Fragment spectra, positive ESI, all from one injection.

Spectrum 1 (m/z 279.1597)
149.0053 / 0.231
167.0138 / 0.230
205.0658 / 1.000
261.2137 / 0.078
Ion formula C16H23O4+; adduct and structure open. This scan alone may not settle the call. Much of the strong signal is not assigned to this ion. RT 11.7 min.

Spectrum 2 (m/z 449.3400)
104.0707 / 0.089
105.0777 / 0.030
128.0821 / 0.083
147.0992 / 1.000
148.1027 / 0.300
Ion formula probably C26H45N2O4+. This scan alone may not settle the call. Much of the strong signal is not assigned to this ion. RT 11.7 min.

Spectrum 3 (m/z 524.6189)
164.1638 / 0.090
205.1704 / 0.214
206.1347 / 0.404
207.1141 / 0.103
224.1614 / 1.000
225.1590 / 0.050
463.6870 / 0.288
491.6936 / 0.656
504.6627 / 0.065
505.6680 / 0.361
Reads as inorganic or metal-containing ion. This scan alone may not settle the call. RT 11.8 min.

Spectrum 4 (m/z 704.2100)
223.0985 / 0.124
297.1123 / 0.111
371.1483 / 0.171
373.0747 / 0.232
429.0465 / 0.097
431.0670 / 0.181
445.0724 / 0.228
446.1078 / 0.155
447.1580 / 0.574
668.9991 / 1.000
Reads as siloxane background ion. This scan alone may not settle the call. RT 11.8 min.

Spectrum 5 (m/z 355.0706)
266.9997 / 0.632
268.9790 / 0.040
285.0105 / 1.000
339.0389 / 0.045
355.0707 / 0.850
Reads as siloxane background ion. RT 11.8 min.

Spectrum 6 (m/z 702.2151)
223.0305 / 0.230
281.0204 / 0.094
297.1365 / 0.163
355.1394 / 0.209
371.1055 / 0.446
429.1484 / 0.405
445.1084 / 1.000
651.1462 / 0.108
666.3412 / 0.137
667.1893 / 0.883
Reads as siloxane background ion. This scan alone may not settle the call. RT 11.9 min.

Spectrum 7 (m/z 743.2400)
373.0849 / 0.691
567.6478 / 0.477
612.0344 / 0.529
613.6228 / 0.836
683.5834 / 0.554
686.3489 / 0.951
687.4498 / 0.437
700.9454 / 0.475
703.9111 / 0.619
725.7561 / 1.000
Ion formula probably C33H43O19+. Much of the strong signal is not assigned to this ion. RT 12.0 min.

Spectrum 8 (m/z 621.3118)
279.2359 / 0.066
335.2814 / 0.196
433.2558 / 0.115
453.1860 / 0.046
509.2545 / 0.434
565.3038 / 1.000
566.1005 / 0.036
Ion formula C33H51O7P2+; adduct and structure open. This scan alone may not settle the call. RT 12.0 min.

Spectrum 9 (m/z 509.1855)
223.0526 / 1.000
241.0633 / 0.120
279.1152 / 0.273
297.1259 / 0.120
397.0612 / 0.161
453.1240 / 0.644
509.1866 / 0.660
Reads as metal adduct ion. RT 12.0 min.

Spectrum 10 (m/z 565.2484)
215.1435 / 0.316 C15H19O+
223.0524 / 0.738 C11H12O3P+
271.2065 / 0.352 C19H27O+
279.1149 / 0.598 C15H20O3P+
297.1254 / 0.119 C15H22O4P+
335.1774 / 0.165 C19H28O3P+
397.0599 / 0.109 C17H19O7P2+
453.1234 / 0.562 C21H27O7P2+
509.1857 / 1.000 C25H35O7P2+
565.2488 / 0.299 C29H43O7P2+ precursor
Ion formula probably C29H43O7P2+. RT 12.2 min.

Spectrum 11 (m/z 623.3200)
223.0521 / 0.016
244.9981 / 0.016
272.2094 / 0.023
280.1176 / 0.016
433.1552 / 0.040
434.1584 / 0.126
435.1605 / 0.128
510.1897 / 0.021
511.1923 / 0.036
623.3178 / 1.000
Ion formula probably C33H51O7P2+. The selected precursor is its M+2 isotope peak. RT 12.2 min.

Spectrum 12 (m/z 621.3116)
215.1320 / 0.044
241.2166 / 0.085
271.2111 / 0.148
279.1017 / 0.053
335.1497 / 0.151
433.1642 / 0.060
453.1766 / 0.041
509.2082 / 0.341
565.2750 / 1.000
Ion formula C33H51O7P2+; adduct and structure open. This scan alone may not settle the call. Much of the strong signal is not assigned to this ion. RT 12.3 min.

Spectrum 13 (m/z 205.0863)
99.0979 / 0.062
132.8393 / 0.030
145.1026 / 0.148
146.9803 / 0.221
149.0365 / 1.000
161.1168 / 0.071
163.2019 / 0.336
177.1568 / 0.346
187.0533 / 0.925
Ion formula probably C12H13O3+. This scan alone may not settle the call. Much of the strong signal is not assigned to this ion. RT 12.4 min.

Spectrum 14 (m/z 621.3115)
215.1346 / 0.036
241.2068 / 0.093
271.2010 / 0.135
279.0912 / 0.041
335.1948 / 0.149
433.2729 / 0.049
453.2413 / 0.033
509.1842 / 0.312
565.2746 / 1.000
Ion formula C33H51O7P2+; adduct and structure open. This scan alone may not settle the call. Much of the strong signal is not assigned to this ion. RT 12.7 min.

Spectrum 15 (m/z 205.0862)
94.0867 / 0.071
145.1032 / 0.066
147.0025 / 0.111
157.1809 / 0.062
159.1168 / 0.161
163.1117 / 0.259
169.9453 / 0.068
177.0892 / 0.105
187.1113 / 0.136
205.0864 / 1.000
Ion formula probably C12H13O3+. This scan alone may not settle the call. RT 12.7 min.

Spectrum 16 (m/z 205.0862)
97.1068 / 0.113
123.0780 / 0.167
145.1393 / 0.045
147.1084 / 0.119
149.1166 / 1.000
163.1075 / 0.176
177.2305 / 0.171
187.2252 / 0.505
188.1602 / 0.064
Ion formula probably C12H13O3+. This scan alone may not settle the call. Much of the strong signal is not assigned to this ion. RT 12.7 min.

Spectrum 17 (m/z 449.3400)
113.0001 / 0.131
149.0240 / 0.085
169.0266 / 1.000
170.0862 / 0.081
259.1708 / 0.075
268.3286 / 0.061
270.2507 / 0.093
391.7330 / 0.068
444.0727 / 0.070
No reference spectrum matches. Tentative formulas, best first: C24H50O5P+ 0.12. RT 12.8 min.

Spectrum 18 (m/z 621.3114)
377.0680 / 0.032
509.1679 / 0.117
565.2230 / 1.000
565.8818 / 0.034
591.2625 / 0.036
Ion formula C33H51O7P2+; adduct and structure open. This scan alone may not settle the call. Much of the strong signal is not assigned to this ion. RT 12.8 min.

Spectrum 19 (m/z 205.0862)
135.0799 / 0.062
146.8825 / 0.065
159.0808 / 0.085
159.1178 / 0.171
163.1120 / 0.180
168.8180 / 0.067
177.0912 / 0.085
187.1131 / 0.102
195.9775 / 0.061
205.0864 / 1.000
Ion formula probably C12H13O3+. This scan alone may not settle the call. RT 13.0 min.

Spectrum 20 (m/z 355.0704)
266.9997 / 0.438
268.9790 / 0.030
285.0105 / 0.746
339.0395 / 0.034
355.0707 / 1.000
Reads as siloxane background ion. RT 13.0 min.

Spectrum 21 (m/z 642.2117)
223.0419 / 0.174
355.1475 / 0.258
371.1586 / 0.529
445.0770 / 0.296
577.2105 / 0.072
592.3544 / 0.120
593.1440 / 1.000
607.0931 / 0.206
Reads as siloxane background ion. This scan alone may not settle the call. RT 13.1 min.

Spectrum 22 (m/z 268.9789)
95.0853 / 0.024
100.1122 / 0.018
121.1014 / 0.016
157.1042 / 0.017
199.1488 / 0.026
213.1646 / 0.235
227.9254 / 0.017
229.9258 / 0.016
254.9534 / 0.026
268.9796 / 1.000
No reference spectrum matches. No confident formula. RT 13.1 min.

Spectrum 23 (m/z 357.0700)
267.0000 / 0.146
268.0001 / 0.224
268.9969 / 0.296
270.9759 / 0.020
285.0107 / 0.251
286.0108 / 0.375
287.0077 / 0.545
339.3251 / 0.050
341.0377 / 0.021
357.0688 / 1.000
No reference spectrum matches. Tentative formulas, best first: C15H12F3N2O5+ 0.44; C11H18ClN2O9+ 0.10. RT 13.2 min.

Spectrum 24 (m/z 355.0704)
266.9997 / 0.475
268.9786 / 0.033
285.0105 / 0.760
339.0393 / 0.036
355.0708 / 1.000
Reads as siloxane background ion. RT 13.2 min.

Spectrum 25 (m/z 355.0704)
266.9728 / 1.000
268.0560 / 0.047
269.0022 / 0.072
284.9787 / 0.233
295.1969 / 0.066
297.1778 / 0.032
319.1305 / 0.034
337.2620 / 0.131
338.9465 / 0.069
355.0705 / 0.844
Reads as siloxane background ion. This scan alone may not settle the call. RT 13.2 min.

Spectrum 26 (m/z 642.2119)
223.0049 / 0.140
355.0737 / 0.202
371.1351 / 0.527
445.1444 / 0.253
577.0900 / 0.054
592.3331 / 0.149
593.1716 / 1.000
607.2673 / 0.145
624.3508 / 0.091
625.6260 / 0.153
Reads as siloxane background ion. This scan alone may not settle the call. RT 13.2 min.

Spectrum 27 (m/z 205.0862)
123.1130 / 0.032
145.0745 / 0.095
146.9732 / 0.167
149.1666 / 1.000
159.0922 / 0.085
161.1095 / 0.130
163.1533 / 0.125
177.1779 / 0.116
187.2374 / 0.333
Ion formula probably C12H13O3+. This scan alone may not settle the call. Much of the strong signal is not assigned to this ion. RT 13.3 min.

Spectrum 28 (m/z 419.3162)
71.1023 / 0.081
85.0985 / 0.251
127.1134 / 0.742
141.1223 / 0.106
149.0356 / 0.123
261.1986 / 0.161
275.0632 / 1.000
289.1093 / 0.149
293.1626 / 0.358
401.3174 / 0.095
Ion formula C26H43O4+; adduct and structure open. This scan alone may not settle the call. Much of the strong signal is not assigned to this ion. RT 13.3 min.

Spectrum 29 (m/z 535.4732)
95.0855 / 0.320 C7H11+
97.1012 / 0.170 C7H13+
109.1014 / 0.314 C8H13+
121.1014 / 0.231 C9H13+
123.1171 / 0.132 C9H15+
135.1172 / 0.197 C10H15+
191.1799 / 0.125 C14H23+
209.1905 / 0.223 C14H25O+
423.2098 / 0.160
535.4736 / 1.000 C34H63O4+ precursor
Ion formula probably C34H63O4+. RT 13.4 min.

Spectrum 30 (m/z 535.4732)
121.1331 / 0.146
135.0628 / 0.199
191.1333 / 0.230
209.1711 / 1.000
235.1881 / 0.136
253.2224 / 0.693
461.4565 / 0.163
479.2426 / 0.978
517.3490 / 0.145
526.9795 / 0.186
Ion formula C34H63O4+; adduct and structure open. This scan alone may not settle the call. RT 13.4 min.

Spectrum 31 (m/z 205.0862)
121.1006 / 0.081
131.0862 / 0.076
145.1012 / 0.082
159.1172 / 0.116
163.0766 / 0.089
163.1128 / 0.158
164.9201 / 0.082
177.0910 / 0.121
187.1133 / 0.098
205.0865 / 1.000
Ion formula C12H13O3+; adduct and structure open. This scan alone may not settle the call. RT 13.5 min.

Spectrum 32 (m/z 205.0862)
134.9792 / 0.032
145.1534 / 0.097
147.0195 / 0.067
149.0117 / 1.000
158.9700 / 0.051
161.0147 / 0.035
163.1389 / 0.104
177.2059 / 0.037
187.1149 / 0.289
Ion formula probably C12H13O3+. This scan alone may not settle the call. Much of the strong signal is not assigned to this ion. RT 13.5 min.

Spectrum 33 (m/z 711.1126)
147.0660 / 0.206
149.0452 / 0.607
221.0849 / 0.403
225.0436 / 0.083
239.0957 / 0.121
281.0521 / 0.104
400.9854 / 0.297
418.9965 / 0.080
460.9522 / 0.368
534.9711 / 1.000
Reads as siloxane background ion. RT 13.6 min.

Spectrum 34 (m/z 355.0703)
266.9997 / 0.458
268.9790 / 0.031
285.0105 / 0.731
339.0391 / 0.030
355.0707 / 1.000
Reads as siloxane background ion. RT 13.7 min.

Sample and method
Sample origin: Homo sapiens
Acquired on: LTQ Velos ETD
This injection: method: lipidomics LC-MS/MS positive mode; clinical group: reference population (no known metabolic disease); material: cerebrospinal fluid
Data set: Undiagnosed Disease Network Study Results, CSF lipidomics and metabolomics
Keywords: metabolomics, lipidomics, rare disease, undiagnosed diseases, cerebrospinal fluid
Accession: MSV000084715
